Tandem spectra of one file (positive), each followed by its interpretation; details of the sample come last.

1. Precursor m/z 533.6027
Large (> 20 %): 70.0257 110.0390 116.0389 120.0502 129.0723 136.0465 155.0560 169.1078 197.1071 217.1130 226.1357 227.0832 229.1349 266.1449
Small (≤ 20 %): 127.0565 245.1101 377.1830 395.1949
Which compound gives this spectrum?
Small ions: 169.1078 C7H13N4O+. tR 4.1 min.

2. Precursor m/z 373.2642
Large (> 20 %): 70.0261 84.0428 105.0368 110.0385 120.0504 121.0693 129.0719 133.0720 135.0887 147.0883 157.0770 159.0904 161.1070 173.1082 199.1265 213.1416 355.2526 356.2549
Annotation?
Neutral losses: H2O to 355.2526. Small ions: 161.1070 C10H13N2+. tR 4.1 min.

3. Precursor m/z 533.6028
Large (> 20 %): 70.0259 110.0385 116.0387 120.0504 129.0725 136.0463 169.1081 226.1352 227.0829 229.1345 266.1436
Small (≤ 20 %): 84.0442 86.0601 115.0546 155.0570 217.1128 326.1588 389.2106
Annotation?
Small ions: 169.1081 C7H13N4O+, 115.0546 C9H7+, 86.0601 C4H8NO+, 84.0442 C4H6NO+. Often a marker: 84.0442 (glutamate or glutamine fragment); isomers are possible. tR 4.1 min.

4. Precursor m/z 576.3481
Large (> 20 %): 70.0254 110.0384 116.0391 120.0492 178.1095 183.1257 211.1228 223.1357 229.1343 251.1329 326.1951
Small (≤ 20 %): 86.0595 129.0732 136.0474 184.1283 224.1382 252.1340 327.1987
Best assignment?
Ranked ion formulas (unconfirmed): C31H50N3O5S+ (score 0.11, explains 83%). Small ions: 86.0595 C4H8NO+. tR 4.1 min.

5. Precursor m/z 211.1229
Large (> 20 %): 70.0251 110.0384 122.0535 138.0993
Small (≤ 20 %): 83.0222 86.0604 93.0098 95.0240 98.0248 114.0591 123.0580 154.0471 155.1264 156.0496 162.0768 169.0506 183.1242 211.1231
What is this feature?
Not annotated. tR 4.2 min.

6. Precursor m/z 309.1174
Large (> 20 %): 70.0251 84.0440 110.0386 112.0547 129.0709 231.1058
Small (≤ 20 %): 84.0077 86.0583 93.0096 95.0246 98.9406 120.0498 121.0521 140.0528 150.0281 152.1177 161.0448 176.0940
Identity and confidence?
Small ions: 152.1177 C8H14N3+, 84.0440 C4H6NO+, 84.0077 C3H2NO2+. Often a marker: 84.0440 (glutamate or glutamine fragment); isomers are possible. tR 4.2 min.

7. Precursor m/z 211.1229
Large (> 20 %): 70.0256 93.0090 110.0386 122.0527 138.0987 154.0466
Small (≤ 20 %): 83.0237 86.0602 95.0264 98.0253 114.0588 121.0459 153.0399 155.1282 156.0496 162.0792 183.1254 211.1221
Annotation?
Not annotated. tR 4.2 min.

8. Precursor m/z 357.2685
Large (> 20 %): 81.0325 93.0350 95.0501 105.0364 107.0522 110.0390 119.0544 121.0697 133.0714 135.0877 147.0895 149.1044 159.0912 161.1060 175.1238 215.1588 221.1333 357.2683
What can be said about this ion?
Not annotated. tR 4.3 min.

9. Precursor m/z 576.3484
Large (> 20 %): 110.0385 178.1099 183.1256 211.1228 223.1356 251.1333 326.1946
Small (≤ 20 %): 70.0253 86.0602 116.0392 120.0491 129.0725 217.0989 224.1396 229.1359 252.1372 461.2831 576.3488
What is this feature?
Ranked ion formulas (unconfirmed): C31H50N3O5S+ (score 0.12, explains 81%). Small ions: 86.0602 C4H8NO+. tR 4.3 min.

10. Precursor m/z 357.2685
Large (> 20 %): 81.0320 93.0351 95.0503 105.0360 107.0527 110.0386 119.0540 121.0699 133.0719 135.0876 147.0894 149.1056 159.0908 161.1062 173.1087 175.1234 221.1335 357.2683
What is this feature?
Not annotated. tR 4.3 min.

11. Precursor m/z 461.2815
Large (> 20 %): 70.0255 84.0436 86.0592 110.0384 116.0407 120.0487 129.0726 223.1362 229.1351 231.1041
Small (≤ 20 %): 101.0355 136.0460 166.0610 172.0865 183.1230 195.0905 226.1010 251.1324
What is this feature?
Small ions: 172.0865 C10H10N3+, 86.0592 C4H8NO+, 84.0436 C4H6NO+. Often a marker: 84.0436 (glutamate or glutamine fragment); isomers are possible. tR 4.3 min.

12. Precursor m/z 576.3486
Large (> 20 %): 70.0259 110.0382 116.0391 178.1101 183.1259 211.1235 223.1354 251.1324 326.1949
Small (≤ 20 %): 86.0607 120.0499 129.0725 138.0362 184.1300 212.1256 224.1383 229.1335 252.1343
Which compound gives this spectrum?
Small ions: 86.0607 C4H8NO+. tR 4.3 min.

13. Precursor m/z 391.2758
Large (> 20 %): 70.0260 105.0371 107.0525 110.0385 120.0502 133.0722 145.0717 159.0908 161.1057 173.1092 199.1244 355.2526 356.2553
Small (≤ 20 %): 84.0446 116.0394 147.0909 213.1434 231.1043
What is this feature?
Neutral losses: 2 H2O to 355.2526. Small ions: 147.0909 C9H11N2+, 84.0446 C4H6NO+. Often a marker: 84.0446 (glutamate or glutamine fragment); isomers are possible. tR 4.3 min.

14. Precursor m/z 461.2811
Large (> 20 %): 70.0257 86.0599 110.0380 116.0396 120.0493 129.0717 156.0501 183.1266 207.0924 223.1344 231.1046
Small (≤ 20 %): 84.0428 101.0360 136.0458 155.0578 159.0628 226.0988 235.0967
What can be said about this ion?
Small ions: 86.0599 C4H8NO+. tR 4.4 min.

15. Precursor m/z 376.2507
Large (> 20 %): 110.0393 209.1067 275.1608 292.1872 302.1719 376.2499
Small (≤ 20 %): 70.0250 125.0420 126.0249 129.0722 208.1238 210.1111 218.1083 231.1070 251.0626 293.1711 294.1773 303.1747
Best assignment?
No annotation. tR 4.5 min.

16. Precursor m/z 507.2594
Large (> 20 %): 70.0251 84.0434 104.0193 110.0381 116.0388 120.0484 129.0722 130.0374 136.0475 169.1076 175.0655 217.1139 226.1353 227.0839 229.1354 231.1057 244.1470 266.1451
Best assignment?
Small ions: 169.1076 C7H13N4O+. tR 4.5 min.

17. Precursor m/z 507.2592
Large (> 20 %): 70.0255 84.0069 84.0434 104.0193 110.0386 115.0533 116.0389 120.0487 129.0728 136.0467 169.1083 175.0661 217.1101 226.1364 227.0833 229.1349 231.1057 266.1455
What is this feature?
Small ions: 169.1083 C7H13N4O+. tR 4.5 min.

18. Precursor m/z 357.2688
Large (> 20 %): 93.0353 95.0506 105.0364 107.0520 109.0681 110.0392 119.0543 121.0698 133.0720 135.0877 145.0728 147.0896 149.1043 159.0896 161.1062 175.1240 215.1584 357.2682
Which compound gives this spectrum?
No annotation. tR 4.6 min.

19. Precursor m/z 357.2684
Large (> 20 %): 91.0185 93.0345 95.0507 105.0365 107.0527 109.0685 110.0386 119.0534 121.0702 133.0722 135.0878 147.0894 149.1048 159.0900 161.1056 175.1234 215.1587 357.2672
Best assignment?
No annotation. tR 4.6 min.

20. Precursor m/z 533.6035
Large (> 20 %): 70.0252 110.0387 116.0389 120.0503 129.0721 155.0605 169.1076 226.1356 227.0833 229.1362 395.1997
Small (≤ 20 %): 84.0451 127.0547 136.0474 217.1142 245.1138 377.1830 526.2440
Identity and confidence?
Small ions: 169.1076 C7H13N4O+, 127.0547 C10H7+, 84.0451 C4H6NO+. Often a marker: 84.0451 (glutamate or glutamine fragment); isomers are possible. tR 4.6 min.

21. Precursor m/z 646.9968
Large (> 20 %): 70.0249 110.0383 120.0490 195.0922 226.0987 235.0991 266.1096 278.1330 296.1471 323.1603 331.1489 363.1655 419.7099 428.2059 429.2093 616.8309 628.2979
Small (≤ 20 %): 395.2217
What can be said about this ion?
Unknown. tR 4.7 min.

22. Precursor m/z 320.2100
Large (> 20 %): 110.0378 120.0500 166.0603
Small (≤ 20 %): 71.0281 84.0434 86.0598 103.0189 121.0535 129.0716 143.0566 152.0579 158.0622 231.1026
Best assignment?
Small ions: 86.0598 C4H8NO+. tR 4.9 min.

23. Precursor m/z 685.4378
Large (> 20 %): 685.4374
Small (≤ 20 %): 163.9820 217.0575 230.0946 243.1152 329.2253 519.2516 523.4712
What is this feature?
Tentative composition C42H63NaO4P+. Another ion of the same compound would help confirm this. tR 6.6 min.

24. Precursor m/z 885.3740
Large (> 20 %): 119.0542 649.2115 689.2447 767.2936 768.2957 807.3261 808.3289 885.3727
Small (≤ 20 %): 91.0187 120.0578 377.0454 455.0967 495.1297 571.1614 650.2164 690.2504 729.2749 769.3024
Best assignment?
Tentative composition C42H61O20+. Another ion of the same compound would help confirm this. Confidence 0.69. tR 6.6 min.
Peak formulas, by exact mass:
- 455.0967 C23H19O10+
- 649.2115 C31H37O15+
- 807.3261 C36H55O20+
- 885.3727 C42H61O20+ (precursor)

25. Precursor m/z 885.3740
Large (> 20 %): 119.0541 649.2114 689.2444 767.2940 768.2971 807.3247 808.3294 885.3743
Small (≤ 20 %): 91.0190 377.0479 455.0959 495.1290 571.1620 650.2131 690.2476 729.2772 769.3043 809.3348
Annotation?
Tentative composition C42H61O20+. Another ion of the same compound would help confirm this. tR 6.6 min.

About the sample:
Sample origin: Paenibacillus
Mass spectrometer: impact HD
Run details: medium: BHI; material: bacterial culture extract; time: 48 h
Data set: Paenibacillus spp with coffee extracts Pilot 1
